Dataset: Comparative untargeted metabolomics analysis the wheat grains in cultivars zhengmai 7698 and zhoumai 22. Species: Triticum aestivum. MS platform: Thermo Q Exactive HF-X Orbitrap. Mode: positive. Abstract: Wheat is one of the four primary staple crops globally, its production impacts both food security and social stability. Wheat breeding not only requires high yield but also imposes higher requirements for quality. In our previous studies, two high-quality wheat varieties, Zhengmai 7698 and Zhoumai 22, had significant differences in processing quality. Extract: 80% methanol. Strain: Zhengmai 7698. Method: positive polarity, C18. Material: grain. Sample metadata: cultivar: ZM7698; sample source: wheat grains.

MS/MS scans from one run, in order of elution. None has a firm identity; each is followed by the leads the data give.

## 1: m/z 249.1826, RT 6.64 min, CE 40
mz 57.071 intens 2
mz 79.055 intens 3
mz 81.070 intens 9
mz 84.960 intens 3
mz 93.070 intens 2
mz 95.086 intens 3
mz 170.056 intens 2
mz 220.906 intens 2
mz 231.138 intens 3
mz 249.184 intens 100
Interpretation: Small ions: 95.086 C7H11+, 81.070 C6H9+, 57.071 C4H9+. The spectrum may be mixed.

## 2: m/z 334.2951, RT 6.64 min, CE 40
mz 60.045 intens 15 C2H6NO+
mz 88.076 intens 18 C4H10NO+
mz 132.102 intens 6 C6H14NO2+
mz 214.271 intens 15
mz 242.248 intens 25 C15H32NO+ loss of C3H8O3
mz 286.274 intens 10 C17H36NO2+ loss of CH4O2
mz 299.197 intens 7
mz 316.284 intens 9 C18H38NO3+ loss of H2O
mz 317.209 intens 53
mz 334.295 intens 100 precursor
Interpretation: Ion formula probably C18H40NO4+. The spectrum may be mixed.

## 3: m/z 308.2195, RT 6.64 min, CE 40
mz 69.070 intens 5 C5H9+
mz 98.061 intens 5 C5H8NO+
mz 113.060 intens 6 C6H9O2+
mz 217.205 intens 12
mz 245.151 intens 10
mz 276.194 intens 74 C15H27NNaO2+ loss of CH4O
mz 277.176 intens 27
mz 290.213 intens 6
mz 291.194 intens 9 C16H28NaO3+ loss of NH3
mz 308.221 intens 100 precursor
Interpretation: Ion formula probably C16H31NNaO3+. This ion alone may not settle the call.

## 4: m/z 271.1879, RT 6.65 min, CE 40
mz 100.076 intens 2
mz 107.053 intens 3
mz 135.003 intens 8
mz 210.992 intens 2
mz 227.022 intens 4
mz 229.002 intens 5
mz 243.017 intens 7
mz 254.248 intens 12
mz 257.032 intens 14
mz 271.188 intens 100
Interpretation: Unassigned.

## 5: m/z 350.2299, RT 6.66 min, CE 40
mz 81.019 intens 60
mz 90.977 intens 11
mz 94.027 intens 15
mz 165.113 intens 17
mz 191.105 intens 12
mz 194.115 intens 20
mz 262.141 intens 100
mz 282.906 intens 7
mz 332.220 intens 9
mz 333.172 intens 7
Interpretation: Formula candidates: C18H33NNaO4+ 0.15.

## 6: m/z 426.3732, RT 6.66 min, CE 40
mz 55.055 intens 2 C4H7+
mz 69.070 intens 2 C5H9+
mz 81.070 intens 2 C6H9+
mz 95.086 intens 3 C7H11+
mz 109.101 intens 2 C8H13+
mz 110.096 intens 1 C7H12N+
mz 222.222 intens 3 C15H28N+
mz 260.201 intens 9 C17H26NO+
mz 300.983 intens 1
mz 426.373 intens 100 precursor
Interpretation: Ion formula probably C29H48NO+.

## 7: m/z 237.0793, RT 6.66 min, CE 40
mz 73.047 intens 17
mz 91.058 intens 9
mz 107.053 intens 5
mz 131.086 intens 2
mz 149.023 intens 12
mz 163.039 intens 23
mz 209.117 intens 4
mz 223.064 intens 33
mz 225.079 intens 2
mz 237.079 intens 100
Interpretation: Reads as siloxane background ion. A better scan would help confirm this. The spectrum may be mixed.

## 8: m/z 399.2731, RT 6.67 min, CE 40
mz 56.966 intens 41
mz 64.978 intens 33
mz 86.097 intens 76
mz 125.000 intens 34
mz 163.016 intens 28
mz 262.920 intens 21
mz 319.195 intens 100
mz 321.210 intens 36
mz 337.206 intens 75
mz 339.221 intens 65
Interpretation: Small ions: 86.097 C5H12N+. The spectrum may be mixed.
